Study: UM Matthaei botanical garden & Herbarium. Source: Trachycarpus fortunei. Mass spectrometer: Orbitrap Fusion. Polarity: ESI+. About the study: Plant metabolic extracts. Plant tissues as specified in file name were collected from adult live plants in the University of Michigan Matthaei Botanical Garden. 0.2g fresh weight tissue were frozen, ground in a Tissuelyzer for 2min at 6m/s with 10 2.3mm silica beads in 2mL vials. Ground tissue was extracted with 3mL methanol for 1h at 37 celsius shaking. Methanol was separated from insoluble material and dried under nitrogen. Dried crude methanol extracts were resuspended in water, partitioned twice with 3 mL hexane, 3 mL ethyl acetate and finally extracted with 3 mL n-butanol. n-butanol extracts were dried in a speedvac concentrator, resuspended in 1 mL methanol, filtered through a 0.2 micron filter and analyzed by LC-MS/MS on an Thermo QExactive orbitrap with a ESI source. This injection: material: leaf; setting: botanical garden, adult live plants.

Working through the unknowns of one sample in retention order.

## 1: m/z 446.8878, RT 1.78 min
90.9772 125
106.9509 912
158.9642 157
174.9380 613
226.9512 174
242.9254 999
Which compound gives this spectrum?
Reads as inorganic or metal-containing ion.

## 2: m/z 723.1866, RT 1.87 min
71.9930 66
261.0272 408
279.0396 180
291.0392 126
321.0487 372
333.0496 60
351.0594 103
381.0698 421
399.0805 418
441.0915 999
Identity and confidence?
Ranked ion formulas (unconfirmed): C24H40N2O21P+, score 0.14. Neutral losses: C12H20O10 to 399.0805.

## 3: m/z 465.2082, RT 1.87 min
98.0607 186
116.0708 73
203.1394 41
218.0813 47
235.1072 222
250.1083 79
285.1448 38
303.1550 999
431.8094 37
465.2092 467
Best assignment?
[M+H]+ of C19H32N2O11; a weak lead is COC1=C(NC(CCC(N)=O)COC2OC(CO)C(O)C(O)C2O)CC(O)(CO)CC1=O or something close to it.
Fragment ions: 465.2092 C19H33N2O11+ (precursor); 303.1550 C13H23N2O6+ loss of C6H10O5; 250.1083 C13H16NO4+; 235.1072 C12H15N2O3+; 218.0813 C12H12NO3+; 203.1394 C9H19N2O3+; 116.0708 C5H10NO2+; 98.0607 C5H8NO+
Ranked candidates for C19H32N2O11 [M+H]+: COC1=C(NC(CCC(N)=O)COC2OC(CO)C(O)C(O)C2O)CC(O)(CO)CC1=O 38%; COC1=C(NC(CCC(N)=O)COC2C(CO)OC(O)C(O)C2O)CC(O)(CO)CC1=O 18%; COC1=C(NC(CO)CCC(N)=O)CC(CO)(OC2C(CO)OC(O)C(O)C2O)CC1=O 3%; none of these 41%

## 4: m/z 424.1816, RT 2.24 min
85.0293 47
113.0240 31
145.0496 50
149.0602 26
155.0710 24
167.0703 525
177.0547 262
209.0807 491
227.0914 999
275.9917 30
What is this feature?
[M+NH4]+ of C17H26O11; a weak lead is COc1cc(C(O)C(CO)OC2OC(CO)C(O)C(O)C2O)cc(OC)c1O or something close to it.
Fragment ions: 227.0914 C11H15O5+ loss of C6H15NO6; 209.0807 C11H13O4+; 177.0547 C10H9O3+; 167.0703 C9H11O3+; 145.0496 C6H9O4+; 85.0293 C4H5O2+
Ranked candidates for C17H26O11 [M+NH4]+: COc1cc(C(O)C(O)CO)cc(OC)c1OC1OC(CO)C(O)C(O)C1O 15%; COc1cc(C(O)C(CO)OC2OC(CO)C(O)C(O)C2O)cc(OC)c1O 13%; COc1cc(C(OC2OC(CO)C(O)C(O)C2O)C(O)CO)cc(OC)c1O 12%; COc1cc(C(O)C(O)COC2OC(CO)C(O)C(O)C2O)cc(OC)c1O 3%; none of these 57%

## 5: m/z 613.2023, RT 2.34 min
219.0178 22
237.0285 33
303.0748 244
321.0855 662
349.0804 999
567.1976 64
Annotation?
Ranked ion formulas (unconfirmed): C28H34N2NaO12+, score 0.11.

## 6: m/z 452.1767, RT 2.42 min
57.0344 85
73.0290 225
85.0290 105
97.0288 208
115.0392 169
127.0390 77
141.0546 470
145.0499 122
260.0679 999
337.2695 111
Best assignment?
Ion C18H30NO12+, likely [M+NH4]+ of C18H26O12; structure open.
Fragment ions: 145.0499 C6H9O4+; 141.0546 C7H9O3+; 127.0390 C6H7O3+; 115.0392 C5H7O3+; 97.0288 C5H5O2+; 85.0290 C4H5O2+; 73.0290 C3H5O2+; 57.0344 C3H5O+
Ranked candidates for C18H26O12 [M+NH4]+: Capparoside a, COc1cc(O)ccc1OC1OC(COC2OCC(O)C(O)C2O)C(O)C(O)C1O 8%; COc1cc(OC2OC(CO)C(O)C(O)C2OC2OCC(O)(CO)C2O)ccc1O 5%; none of these 87%

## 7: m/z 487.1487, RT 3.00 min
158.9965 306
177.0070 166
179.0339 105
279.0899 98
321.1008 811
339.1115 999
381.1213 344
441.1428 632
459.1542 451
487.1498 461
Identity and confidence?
Ranked ion formulas (unconfirmed): C22H28KN2O8+, score 0.47; C21H28ClN2O9+, score 0.16. Neutral losses: CO to 459.1542, CH2O2 to 441.1428.

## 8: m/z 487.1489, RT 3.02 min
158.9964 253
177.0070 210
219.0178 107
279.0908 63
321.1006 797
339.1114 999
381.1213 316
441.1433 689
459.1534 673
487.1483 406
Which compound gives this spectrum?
Ranked ion formulas (unconfirmed): C21H28ClN2O9+, score 0.15. Neutral losses: CO to 459.1534, CH2O2 to 441.1433.

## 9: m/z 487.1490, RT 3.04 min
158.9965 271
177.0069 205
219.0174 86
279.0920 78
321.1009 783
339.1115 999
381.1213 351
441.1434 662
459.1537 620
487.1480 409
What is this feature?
Neutral losses: CO to 459.1537, CH2O2 to 441.1434.

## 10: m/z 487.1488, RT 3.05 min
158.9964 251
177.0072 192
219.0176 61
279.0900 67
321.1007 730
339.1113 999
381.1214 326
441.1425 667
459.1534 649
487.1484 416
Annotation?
Neutral losses: CO to 459.1534, CH2O2 to 441.1425.

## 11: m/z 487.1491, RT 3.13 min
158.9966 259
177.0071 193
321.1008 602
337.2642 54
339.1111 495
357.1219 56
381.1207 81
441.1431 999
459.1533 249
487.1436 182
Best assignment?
Ranked ion formulas (unconfirmed): C19H27N4O9S+, score 0.09. Neutral losses: CO to 459.1533, CH2O2 to 441.1431.

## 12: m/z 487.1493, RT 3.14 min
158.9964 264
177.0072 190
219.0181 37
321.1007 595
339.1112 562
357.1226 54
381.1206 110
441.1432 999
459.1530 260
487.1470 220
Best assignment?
Ranked ion formulas (unconfirmed): C19H27N4O9S+, score 0.18. Neutral losses: CO to 459.1530, CH2O2 to 441.1432.

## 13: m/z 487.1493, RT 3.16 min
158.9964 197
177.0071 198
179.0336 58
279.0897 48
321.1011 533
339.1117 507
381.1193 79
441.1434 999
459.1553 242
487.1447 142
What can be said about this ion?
Ranked ion formulas (unconfirmed): C19H27N4O9S+, score 0.18. Neutral losses: CO to 459.1553, CH2O2 to 441.1434.

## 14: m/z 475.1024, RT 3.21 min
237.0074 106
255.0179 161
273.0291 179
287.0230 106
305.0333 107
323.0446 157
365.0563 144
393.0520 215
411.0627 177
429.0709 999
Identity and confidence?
Ranked ion formulas (unconfirmed): C18H23N2O11S+, score 0.33.

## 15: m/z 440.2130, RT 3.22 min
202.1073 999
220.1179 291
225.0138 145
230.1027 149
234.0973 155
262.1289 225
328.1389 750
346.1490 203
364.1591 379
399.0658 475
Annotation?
Ion C18H34NO11+, likely [M+H]+ of C18H33NO11; structure open.
Fragment ions: 364.1591 C15H26NO9+ loss of C3H8O2; 346.1490 C15H24NO8+ loss of C3H10O3; 328.1389 C15H22NO7+ loss of C3H12O4; 262.1289 C11H20NO6+ loss of C7H14O5; 234.0973 C9H16NO6+; 230.1027 C10H16NO5+; 220.1179 C9H18NO5+; 202.1073 C9H16NO4+

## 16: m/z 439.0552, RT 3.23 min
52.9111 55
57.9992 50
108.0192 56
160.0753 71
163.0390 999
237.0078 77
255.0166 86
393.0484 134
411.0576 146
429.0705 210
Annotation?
Probably not a sample metabolite as such: calcium adduct ion, CaC17H19O11+.

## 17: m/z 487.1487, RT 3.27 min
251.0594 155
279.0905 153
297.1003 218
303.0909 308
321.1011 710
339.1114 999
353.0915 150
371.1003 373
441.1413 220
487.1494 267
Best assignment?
Ion formula probably C25H24N2NaO7+. This ion alone may not settle the call.
Fragment ions: 487.1494 C25H24N2NaO7+ (precursor); 441.1413 C24H22N2NaO5+ loss of CH2O2; 371.1003 C20H16N2NaO4+ loss of C5H8O3; 339.1114 C20H16N2NaO2+ loss of C5H8O5; 297.1003 C18H14N2NaO+ loss of C7H10O6; 279.0905 C18H12N2Na+

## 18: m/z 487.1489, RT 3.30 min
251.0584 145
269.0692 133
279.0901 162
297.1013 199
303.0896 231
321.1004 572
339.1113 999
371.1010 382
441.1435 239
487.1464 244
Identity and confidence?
Ion formula probably C25H24N2NaO7+. This ion alone may not settle the call.
Fragment ions: 487.1464 C25H24N2NaO7+ (precursor); 441.1435 C24H22N2NaO5+ loss of CH2O2; 371.1010 C20H16N2NaO4+ loss of C5H8O3; 339.1113 C20H16N2NaO2+ loss of C5H8O5; 321.1004 C20H14N2NaO+ loss of C5H10O6; 303.0896 C20H12N2Na+ loss of C5H12O7; 279.0901 C18H12N2Na+; 269.0692 C16H10N2NaO+

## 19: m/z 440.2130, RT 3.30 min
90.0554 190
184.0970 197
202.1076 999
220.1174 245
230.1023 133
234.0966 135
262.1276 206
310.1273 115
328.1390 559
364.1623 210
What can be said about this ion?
Ion C18H34NO11+, likely [M+H]+ of C18H33NO11; structure open.
Fragment ions: 364.1623 C15H26NO9+ loss of C3H8O2; 328.1390 C15H22NO7+ loss of C3H12O4; 262.1276 C11H20NO6+ loss of C7H14O5; 234.0966 C9H16NO6+; 230.1023 C10H16NO5+; 220.1174 C9H18NO5+; 202.1076 C9H16NO4+; 184.0970 C9H14NO3+; 90.0554 C3H8NO2+

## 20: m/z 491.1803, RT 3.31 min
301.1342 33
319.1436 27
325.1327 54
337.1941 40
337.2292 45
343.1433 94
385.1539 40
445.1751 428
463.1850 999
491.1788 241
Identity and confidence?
Ranked ion formulas (unconfirmed): C25H28N2NaO7+, score 0.30; C27H27N2O7+, score 0.09. Neutral losses: CO to 463.1850, CH2O2 to 445.1751.

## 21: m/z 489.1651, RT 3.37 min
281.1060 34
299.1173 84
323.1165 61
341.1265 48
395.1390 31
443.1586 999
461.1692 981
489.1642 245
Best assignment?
Ranked ion formulas (unconfirmed): C18H33O13S+, score 0.79; C27H25N2O7+, score 0.12. The first would be C18H32O13S as [M+H]+. Under C18H33O13S+: fragment formulas: 461.1692 C17H33O12S+, 443.1586 C17H31O11S+, 341.1265 C13H25O8S+, 323.1165 C13H23O7S+, 299.1173 C11H23O7S+. Neutral losses: CO to 461.1692, CH2O2 to 443.1586.

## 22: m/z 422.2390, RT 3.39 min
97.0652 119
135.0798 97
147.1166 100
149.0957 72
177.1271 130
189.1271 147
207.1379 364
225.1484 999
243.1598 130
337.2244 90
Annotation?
Ion C19H36NO9+, likely [M+NH4]+ of C19H32O9; structure open. A better scan would help confirm this.
Fragment ions: 243.1598 C13H23O4+ loss of C6H13NO5; 225.1484 C13H21O3+ loss of C6H15NO6; 207.1379 C13H19O2+; 189.1271 C13H17O+; 177.1271 C12H17O+; 149.0957 C10H13O+; 147.1166 C11H15+; 135.0798 C9H11O+; 97.0652 C6H9O+

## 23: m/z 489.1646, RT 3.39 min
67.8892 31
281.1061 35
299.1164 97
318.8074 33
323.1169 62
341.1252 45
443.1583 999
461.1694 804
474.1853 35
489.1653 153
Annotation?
Ranked ion formulas (unconfirmed): C18H33O13S+, score 0.89. The first would be C18H32O13S as [M+H]+. Under C18H33O13S+: main product ions: 461.1694 C17H33O12S+, 443.1583 C17H31O11S+, 341.1252 C13H25O8S+, 323.1169 C13H23O7S+, 299.1164 C11H23O7S+. Neutral losses: CO to 461.1694, CH2O2 to 443.1583.

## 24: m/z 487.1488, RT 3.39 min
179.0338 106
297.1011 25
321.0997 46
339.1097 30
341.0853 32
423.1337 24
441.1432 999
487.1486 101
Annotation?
Ion formula probably C25H24N2NaO7+. This ion alone may not settle the call.
Fragment ions: 487.1486 C25H24N2NaO7+ (precursor); 441.1432 C24H22N2NaO5+ loss of CH2O2; 321.0997 C20H14N2NaO+ loss of C5H10O6; 179.0338 C9H7O4+

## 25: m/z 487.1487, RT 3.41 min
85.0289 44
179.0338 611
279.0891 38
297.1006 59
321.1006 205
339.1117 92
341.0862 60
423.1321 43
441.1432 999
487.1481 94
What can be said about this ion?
Ion formula probably C25H24N2NaO7+. This ion alone may not settle the call.
Fragment ions: 487.1481 C25H24N2NaO7+ (precursor); 441.1432 C24H22N2NaO5+ loss of CH2O2; 423.1321 C24H20N2NaO4+ loss of CH2O2 + H2O; 321.1006 C20H14N2NaO+ loss of C5H10O6; 297.1006 C18H14N2NaO+ loss of C7H10O6; 179.0338 C9H7O4+; 85.0289 C4H5O2+

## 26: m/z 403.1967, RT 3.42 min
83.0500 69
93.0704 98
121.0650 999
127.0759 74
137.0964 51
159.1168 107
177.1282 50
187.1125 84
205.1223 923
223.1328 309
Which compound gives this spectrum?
Ion C19H31O9+, likely [M+H]+ of C19H30O9; structure open.
Fragment ions: 223.1328 C13H19O3+ loss of C6H12O6; 205.1223 C13H17O2+ loss of C6H14O7; 187.1125 C13H15O+; 177.1282 C12H17O+; 159.1168 C12H15+; 137.0964 C9H13O+; 127.0759 C7H11O2+; 121.0650 C8H9O+; 93.0704 C7H9+; 83.0500 C5H7O+

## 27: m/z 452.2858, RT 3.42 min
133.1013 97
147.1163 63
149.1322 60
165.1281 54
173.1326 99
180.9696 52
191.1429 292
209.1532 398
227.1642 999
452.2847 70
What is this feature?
Ion C21H42NO9+, likely [M+NH4]+ of C21H38O9; structure open.
Fragment ions: 452.2847 C21H42NO9+ (precursor); 227.1642 C13H23O3+; 209.1532 C13H21O2+; 191.1429 C13H19O+; 173.1326 C13H17+; 165.1281 C11H17O+; 149.1322 C11H17+; 147.1163 C11H15+; 133.1013 C10H13+

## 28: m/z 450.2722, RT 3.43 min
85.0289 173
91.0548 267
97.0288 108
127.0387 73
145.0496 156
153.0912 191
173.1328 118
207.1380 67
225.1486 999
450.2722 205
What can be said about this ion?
Ion C21H40NO9+, likely [M+NH4]+ of C21H36O9; structure open. A better scan would help confirm this.
Fragment ions: 450.2722 C21H40NO9+ (precursor); 225.1486 C13H21O3+; 207.1380 C13H19O2+; 173.1328 C13H17+; 153.0912 C9H13O2+; 145.0496 C6H9O4+; 127.0387 C6H7O3+; 97.0288 C5H5O2+; 91.0548 C7H7+; 85.0289 C4H5O2+

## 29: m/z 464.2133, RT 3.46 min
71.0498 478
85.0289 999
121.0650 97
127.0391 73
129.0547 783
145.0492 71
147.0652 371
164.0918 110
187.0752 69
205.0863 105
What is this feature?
[M+NH4]+ of C20H30O11; a weak lead is CC1OC(OCC2OC(OCCc3ccc(O)cc3)C(O)C(O)C2O)C(O)C(O)C1O or something close to it.
Fragment ions: 205.0863 C12H13O3+; 187.0752 C12H11O2+; 164.0918 C6H14NO4+; 147.0652 C6H11O4+; 145.0492 C6H9O4+; 129.0547 C6H9O3+; 127.0391 C6H7O3+; 121.0650 C8H9O+; 85.0289 C4H5O2+; 71.0498 C4H7O+
Ranked candidates for C20H30O11 [M+NH4]+: crosatoside B, CC1OC(OC2C(OCCc3ccc(O)cc3)OC(CO)C(O)C2O)C(O)C(O)C1O 8%; CC1OC(OCC2OC(Oc3ccc(CCO)cc3)C(O)C(O)C2O)C(O)C(O)C1O 7%; CC1OC(OCC2OC(OCCc3ccc(O)cc3)C(O)C(O)C2O)C(O)C(O)C1O 5%; none of these 80%

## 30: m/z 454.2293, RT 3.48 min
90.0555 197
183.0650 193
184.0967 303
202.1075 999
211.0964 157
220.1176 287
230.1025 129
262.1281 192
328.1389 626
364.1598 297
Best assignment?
Ion formula probably C19H36NO11+. A better scan would help confirm this.
Fragment ions: 364.1598 C15H26NO9+ loss of C4H10O2; 262.1281 C11H20NO6+ loss of C8H16O5; 230.1025 C10H16NO5+; 220.1176 C9H18NO5+; 211.0964 C11H15O4+; 202.1075 C9H16NO4+; 184.0967 C9H14NO3+; 183.0650 C9H11O4+
